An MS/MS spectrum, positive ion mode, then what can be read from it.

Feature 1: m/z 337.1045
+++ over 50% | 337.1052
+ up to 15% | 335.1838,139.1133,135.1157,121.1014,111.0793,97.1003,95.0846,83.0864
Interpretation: Best ion formula, uncertain: C18H18NaO5+. This scan alone may not settle the call. RT = 591 s.
Annotated peaks: m/z 83.0864 C6H11+; m/z 95.0846 C7H11+; m/z 97.1003 C7H13+; m/z 121.1014 C9H13+; m/z 135.1157 C10H15+; m/z 337.1052 precursor

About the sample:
Species: Homo sapiens
MS platform: maXis
Preparation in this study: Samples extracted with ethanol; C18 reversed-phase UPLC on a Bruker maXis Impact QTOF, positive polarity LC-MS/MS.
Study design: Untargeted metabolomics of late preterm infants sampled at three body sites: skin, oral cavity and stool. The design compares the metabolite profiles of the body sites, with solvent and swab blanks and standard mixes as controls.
Material: feces
Method: C18 RP-UPLC maXis Impact positive mode
Clinical group: healthy late preterm infant
